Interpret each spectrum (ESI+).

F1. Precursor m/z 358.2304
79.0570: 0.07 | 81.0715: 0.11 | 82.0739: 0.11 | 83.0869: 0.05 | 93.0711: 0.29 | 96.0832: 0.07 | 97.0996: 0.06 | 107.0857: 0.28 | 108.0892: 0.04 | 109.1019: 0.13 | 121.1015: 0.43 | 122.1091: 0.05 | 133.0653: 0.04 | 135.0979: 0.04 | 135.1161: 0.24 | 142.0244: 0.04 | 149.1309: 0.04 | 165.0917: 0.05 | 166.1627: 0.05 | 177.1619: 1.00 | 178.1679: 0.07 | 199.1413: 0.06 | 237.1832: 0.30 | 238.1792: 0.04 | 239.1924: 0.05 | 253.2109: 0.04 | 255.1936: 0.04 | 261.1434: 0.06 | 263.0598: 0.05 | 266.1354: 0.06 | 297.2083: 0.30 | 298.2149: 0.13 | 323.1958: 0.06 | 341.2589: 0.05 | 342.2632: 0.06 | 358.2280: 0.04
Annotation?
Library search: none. No formula scored well. Small ions: 135.1161 C10H15+, 121.1015 C9H13+, 109.1019 C8H13+, 107.0857 C8H11+. RT = 5.8 min

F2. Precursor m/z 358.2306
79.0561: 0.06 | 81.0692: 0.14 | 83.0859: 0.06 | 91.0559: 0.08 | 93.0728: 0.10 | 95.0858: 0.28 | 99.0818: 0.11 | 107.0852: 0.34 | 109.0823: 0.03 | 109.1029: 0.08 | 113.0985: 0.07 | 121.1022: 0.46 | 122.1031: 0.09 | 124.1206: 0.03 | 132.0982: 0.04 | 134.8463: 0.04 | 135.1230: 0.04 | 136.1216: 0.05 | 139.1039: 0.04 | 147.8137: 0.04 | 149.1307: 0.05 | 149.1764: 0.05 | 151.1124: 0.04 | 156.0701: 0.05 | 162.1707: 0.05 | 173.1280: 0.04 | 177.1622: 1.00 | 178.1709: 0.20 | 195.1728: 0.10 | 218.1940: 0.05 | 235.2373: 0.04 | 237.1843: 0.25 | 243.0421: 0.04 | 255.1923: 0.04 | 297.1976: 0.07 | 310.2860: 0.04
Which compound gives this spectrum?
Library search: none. No formula scored well. Small ions: 162.1707 C6H20N5+, 107.0852 C8H11+, 95.0858 C7H11+, 83.0859 C6H11+, 81.0692 C6H9+. RT = 5.8 min

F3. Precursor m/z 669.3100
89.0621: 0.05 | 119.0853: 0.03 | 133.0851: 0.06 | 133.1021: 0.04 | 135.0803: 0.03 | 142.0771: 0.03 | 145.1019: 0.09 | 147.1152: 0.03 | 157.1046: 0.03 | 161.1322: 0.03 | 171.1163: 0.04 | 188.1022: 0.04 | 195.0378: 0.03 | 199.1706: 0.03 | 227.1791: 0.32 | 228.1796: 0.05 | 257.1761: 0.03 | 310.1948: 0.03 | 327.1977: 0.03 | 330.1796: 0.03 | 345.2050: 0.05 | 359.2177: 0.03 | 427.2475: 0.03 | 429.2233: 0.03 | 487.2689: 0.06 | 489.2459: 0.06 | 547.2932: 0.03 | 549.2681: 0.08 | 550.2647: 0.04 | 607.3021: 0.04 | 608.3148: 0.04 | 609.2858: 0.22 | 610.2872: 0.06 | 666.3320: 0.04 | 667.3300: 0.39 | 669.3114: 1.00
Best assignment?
Ion formula probably C31H50NaO14+. Estimated probability 0.71. RT = 5.8 min.
Peaks: 119.0853 C9H11+; 135.0803 C9H11O+; 161.1322 C12H17+; 171.1163 C13H15+; 227.1791 C17H23+; 359.2177 C20H32NaO4+; 429.2233 C23H34NaO6+; 487.2689 C28H39O7+; 489.2459 C25H38NaO8+; 547.2932 C23H47O14+; 608.3148 C30H49NaO11+•; 609.2858 C29H46NaO12+ loss of C2H4O2; 669.3114 C31H50NaO14+ (precursor)

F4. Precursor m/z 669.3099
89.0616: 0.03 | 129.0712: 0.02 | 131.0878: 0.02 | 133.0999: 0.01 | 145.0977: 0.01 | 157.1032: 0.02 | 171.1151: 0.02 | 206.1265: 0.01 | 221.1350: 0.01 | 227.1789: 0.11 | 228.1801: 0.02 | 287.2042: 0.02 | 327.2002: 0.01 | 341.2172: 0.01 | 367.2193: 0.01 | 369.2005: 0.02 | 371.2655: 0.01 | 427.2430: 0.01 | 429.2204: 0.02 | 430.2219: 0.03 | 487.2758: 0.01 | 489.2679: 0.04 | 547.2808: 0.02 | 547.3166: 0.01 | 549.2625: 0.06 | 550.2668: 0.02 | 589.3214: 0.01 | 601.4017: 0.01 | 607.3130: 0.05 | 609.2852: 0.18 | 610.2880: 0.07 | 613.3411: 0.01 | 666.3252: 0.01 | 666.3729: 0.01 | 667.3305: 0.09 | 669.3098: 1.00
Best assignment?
Ion formula probably C31H50NaO14+. A better scan would help confirm this. Estimated probability 0.81. RT = 5.8 min.
Peaks: 227.1789 C17H23+; 327.2002 C14H31O8+; 341.2172 C15H33O8+; 427.2430 C24H36NaO5+; 487.2758 C21H43O12+; 549.2625 C27H42NaO10+; 609.2852 C29H46NaO12+ loss of C2H4O2; 669.3098 C31H50NaO14+ (precursor)

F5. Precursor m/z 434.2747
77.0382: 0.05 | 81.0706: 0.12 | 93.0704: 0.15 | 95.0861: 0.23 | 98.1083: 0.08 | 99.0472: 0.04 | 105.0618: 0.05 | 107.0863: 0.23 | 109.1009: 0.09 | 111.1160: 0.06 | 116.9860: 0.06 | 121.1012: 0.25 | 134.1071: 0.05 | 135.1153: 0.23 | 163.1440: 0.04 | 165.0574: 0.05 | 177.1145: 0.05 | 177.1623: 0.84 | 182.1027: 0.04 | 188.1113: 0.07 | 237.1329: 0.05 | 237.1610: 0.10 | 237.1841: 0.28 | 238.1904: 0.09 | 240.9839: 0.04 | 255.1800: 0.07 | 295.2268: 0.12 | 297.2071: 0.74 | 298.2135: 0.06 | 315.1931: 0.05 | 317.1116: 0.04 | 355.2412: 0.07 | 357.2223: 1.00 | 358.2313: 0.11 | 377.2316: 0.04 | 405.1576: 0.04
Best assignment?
Likely formula C21H36O8 ([M+NH4]+, ion C21H40NO8+). Class: Carboxylic acids and derivatives. Estimated probability 0.96. RT = 5.8 min.
Ranked candidates for C21H36O8 [M+NH4]+: [7-acetyloxy-4,4-bis(3-acetyloxypropyl)heptyl] acetate, CC(=O)OCCCC(CCCOC(C)=O)(CCCOC(C)=O)CCCOC(C)=O 7%; [(2S,3S,4R)-2,3,4-triacetyloxytridecyl] acetate, CCCCCCCCCC(OC(C)=O)C(OC(C)=O)C(COC(C)=O)OC(C)=O 5%; something else 88%
Peaks: 77.0382 C6H5+; 81.0706 C6H9+; 93.0704 C7H9+; 95.0861 C7H11+; 109.1009 C8H13+; 111.1160 C8H15+; 121.1012 C9H13+; 177.1623 C13H21+; 182.1027 C6H16NO5+; 237.1329 C10H21O6+; 237.1841 C15H25O2+; 295.2268 C18H31O3+; 297.2071 C17H29O4+; 315.1931 C20H27O3+

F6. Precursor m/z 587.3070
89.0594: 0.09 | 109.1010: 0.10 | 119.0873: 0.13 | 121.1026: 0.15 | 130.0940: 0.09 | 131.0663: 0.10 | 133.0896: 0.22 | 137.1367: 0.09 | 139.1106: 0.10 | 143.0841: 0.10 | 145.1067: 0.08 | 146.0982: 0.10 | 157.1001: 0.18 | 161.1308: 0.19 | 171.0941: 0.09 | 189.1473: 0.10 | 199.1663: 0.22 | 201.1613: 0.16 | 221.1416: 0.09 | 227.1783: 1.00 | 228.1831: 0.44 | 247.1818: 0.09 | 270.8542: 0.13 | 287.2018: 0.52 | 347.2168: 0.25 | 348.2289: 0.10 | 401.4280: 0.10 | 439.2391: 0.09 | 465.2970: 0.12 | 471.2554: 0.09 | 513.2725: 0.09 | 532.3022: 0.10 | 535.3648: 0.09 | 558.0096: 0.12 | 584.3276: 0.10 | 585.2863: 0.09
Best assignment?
Ion formula probably C29H47O12+. A better scan would help confirm this. RT = 5.8 min

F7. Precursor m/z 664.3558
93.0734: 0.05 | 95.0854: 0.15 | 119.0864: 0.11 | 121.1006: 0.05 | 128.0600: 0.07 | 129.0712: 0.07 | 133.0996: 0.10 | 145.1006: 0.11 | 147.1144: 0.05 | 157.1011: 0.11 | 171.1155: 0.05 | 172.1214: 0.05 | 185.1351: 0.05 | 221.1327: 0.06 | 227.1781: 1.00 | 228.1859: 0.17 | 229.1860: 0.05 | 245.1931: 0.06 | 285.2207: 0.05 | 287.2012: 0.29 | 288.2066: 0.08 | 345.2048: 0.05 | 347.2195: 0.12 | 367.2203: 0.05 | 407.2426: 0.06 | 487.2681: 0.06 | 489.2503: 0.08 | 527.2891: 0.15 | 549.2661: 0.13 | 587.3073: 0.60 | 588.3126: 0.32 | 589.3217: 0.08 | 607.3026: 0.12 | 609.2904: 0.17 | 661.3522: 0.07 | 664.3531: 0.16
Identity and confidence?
Ion formula probably C31H54NO14+. Another ion of the same compound would help confirm this. Estimated probability 0.69. RT = 5.8 min.
Peaks: 95.0854 C7H11+; 121.1006 C9H13+; 145.1006 C11H13+; 157.1011 C12H13+; 171.1155 C13H15+; 221.1327 C17H17+; 227.1781 C17H23+; 228.1859 C17H24+•; 285.2207 C20H29O+; 287.2012 C19H27O2+; 345.2048 C21H29O4+; 347.2195 C21H31O4+; 407.2426 C23H35O6+; 487.2681 C28H39O7+; 489.2503 C20H41O13+; 527.2891 C30H41NO7+•; 549.2661 C29H41O10+; 587.3073 C29H47O12+ loss of C2H7NO2; 588.3126 C29H48O12+•; 589.3217 C29H49O12+ loss of C2H5NO2; 664.3531 C31H54NO14+ (precursor)

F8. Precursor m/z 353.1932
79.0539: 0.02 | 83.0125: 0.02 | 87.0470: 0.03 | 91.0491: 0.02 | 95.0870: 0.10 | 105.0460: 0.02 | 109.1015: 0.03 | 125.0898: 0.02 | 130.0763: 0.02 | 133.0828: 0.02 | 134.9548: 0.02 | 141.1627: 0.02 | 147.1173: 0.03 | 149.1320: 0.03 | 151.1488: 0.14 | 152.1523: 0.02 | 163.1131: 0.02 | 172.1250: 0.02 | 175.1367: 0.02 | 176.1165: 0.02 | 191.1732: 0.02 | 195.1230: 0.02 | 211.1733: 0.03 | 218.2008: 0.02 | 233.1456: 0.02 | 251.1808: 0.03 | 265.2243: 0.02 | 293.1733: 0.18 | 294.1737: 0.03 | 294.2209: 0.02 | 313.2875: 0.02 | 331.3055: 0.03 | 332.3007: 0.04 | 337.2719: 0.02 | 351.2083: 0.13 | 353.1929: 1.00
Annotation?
Ion formula probably C17H30NaO6+. Estimated probability 0.72. RT = 5.8 min.
Peaks: 79.0539 C6H7+; 83.0125 C4H3O2+; 109.1015 C8H13+; 141.1627 C10H21+; 147.1173 C11H15+; 149.1320 C11H17+; 151.1488 C11H19+; 172.1250 C13H16+•; 195.1230 C8H19O5+; 353.1929 C17H30NaO6+ (precursor)

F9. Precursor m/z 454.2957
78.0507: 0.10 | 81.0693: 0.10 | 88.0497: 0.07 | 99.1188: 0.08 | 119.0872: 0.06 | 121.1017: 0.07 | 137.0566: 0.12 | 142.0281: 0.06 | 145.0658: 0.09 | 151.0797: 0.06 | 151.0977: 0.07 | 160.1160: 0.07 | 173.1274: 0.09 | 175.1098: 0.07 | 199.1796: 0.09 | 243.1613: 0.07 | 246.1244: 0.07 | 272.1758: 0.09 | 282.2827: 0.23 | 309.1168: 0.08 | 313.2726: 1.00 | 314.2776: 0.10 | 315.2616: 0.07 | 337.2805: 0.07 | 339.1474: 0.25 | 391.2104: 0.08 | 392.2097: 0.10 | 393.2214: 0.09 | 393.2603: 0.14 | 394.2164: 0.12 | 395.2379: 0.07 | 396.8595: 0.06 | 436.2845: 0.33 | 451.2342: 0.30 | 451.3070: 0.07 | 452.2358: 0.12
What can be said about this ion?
Ion formula probably C28H40NO4+. RT = 5.8 min

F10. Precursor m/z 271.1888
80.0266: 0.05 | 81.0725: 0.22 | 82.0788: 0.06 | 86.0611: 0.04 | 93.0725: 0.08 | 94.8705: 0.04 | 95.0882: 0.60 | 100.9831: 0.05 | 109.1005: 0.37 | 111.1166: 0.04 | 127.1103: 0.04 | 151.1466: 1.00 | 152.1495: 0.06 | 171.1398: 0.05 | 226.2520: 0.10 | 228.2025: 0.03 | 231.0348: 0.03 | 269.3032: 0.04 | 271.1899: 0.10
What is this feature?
Ion formula probably C15H27O4+. A better scan would help confirm this. Much of the strong signal is not assigned to this ion. RT = 5.8 min

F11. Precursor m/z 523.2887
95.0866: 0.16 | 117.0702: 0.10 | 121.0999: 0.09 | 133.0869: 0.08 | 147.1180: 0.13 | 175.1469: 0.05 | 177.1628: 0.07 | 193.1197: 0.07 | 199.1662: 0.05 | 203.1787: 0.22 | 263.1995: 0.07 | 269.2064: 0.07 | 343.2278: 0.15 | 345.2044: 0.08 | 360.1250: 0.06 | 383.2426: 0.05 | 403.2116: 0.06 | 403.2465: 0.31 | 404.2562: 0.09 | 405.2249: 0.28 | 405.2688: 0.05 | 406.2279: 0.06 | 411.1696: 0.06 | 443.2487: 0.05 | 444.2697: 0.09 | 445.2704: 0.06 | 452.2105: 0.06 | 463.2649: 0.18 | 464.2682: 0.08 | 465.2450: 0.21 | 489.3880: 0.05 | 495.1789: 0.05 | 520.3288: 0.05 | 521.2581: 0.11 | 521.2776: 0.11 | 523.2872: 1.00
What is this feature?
Ion formula probably C26H44NaO9+. A better scan would help confirm this. Estimated probability 0.81. RT = 5.8 min.
Peaks: 117.0702 C9H9+; 175.1469 C13H19+; 177.1628 C13H21+; 193.1197 C10H18NaO2+; 203.1787 C15H23+; 263.1995 C17H27O2+; 345.2044 C19H30NaO4+; 383.2426 C21H35O6+; 403.2116 C23H31O6+; 404.2562 C24H36O5+•; 463.2649 C24H40NaO7+ loss of C2H4O2; 523.2872 C26H44NaO9+ (precursor)

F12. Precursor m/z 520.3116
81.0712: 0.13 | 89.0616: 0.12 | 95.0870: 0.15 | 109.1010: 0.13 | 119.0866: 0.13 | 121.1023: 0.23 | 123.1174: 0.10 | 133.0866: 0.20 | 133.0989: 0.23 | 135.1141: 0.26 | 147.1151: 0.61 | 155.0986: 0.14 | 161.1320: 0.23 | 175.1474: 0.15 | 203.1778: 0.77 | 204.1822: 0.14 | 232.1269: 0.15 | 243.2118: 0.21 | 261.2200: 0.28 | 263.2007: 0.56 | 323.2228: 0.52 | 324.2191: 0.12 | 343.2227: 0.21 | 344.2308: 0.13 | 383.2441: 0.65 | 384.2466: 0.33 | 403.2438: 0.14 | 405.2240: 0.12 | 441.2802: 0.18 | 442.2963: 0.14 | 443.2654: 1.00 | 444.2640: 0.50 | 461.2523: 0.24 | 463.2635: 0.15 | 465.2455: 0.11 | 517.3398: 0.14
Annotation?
Composition C25H46NO10+; not identified further. A better scan would help confirm this. Estimated probability 0.94. RT = 5.9 min.
Peaks: 109.1010 C8H13+; 123.1174 C9H15+; 161.1320 C12H17+; 175.1474 C13H19+; 203.1778 C15H23+; 243.2118 C18H27+; 261.2200 C18H29O+; 263.2007 C17H27O2+; 323.2228 C19H31O4+; 405.2240 C23H33O6+; 443.2654 C23H39O8+ loss of C2H7NO2

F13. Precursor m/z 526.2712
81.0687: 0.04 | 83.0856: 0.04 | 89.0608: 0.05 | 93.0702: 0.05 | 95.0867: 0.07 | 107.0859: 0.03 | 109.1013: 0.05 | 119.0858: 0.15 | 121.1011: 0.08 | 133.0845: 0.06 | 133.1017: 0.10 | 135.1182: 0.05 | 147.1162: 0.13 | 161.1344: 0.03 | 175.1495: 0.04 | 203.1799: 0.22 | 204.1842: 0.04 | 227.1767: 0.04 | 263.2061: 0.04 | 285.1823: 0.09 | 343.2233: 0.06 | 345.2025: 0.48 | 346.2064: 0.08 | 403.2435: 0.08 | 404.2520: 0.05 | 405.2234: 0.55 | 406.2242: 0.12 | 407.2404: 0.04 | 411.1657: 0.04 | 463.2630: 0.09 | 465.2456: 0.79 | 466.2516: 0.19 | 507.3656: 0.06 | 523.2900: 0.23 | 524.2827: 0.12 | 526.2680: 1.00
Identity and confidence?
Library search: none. No formula scored well. Small ions: 147.1162 C11H15+, 121.1011 C9H13+, 119.0858 C9H11+, 109.1013 C8H13+, 93.0702 C7H9+. RT = 5.9 min

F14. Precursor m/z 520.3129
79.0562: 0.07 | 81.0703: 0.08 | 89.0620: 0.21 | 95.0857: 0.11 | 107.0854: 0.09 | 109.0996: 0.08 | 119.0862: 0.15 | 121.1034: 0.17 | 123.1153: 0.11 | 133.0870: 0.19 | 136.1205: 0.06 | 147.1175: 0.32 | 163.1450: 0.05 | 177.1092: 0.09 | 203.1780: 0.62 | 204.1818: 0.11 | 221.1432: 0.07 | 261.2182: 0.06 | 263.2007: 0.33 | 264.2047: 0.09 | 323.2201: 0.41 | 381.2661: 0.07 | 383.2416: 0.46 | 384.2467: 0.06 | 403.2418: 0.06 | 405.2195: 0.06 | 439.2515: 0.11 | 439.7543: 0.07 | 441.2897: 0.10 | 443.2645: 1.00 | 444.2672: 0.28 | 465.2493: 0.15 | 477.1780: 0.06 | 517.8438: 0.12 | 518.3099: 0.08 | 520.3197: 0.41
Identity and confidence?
Ion formula probably C25H46NO10+. A better scan would help confirm this. Estimated probability 0.88. RT = 5.9 min.
Peaks: 81.0703 C6H9+; 95.0857 C7H11+; 107.0854 C8H11+; 119.0862 C9H11+; 147.1175 C11H15+; 203.1780 C15H23+; 263.2007 C17H27O2+; 323.2201 C19H31O4+; 383.2416 C21H35O6+; 439.2515 C20H39O10+ loss of C5H7N; 443.2645 C23H39O8+ loss of C2H7NO2

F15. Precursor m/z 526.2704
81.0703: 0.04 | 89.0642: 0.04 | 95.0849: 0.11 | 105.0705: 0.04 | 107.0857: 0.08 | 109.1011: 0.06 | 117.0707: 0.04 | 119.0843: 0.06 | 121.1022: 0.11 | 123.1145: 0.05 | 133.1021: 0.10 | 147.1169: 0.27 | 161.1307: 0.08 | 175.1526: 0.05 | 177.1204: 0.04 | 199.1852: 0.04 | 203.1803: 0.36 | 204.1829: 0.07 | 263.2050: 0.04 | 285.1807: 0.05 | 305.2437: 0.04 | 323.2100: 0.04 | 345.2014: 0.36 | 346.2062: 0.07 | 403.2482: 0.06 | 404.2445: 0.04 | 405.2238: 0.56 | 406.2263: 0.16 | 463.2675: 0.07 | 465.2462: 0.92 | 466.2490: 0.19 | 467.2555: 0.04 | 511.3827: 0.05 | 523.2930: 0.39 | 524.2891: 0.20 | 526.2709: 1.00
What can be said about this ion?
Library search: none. No formula scored well. Small ions: 147.1169 C11H15+, 109.1011 C8H13+, 107.0857 C8H11+, 95.0849 C7H11+. RT = 5.9 min

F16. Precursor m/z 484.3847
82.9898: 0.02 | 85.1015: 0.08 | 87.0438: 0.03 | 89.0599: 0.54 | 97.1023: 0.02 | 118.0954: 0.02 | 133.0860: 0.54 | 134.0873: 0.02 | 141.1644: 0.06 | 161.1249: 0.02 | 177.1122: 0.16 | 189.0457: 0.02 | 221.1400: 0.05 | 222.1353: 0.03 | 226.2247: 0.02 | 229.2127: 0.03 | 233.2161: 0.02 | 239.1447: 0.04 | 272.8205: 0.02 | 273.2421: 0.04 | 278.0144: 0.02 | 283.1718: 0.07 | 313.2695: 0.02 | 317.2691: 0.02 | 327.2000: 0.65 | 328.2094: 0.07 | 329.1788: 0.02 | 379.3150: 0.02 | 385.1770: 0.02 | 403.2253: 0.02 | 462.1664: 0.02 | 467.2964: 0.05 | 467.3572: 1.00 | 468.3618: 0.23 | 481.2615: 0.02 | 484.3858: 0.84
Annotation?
Tentatively CCCCCCCCCCOCCOCCOCCOCCOCCOCCOCCO or a related isomer (C24H50O8, [M+NH4]+). Estimated probability 0.57. RT = 5.9 min.
Ranked candidates for C24H50O8 [M+NH4]+: CCCCCCCCCCOCCOCCOCCOCCOCCOCCOCCO 57%; CC(C)CCCCCCCOCCOCCOCCOCCOCCOCCOCCO 6%; something else 37%
Peaks: 85.1015 C6H13+; 89.0599 C4H9O2+; 141.1644 C10H21+; 177.1122 C8H17O4+; 327.2000 C14H31O8+; 467.3572 C24H51O8+ loss of NH3; 484.3858 C24H54NO8+ (precursor)

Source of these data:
Sample origin: Homo sapiens
Mass spectrometer: maXis impact HD
Method: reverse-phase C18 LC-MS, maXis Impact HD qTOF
Extract: 90% ethanol-water
Material: stool (fecal swab)
Project: American Gut Phase 1 - Metabolomics
Accession: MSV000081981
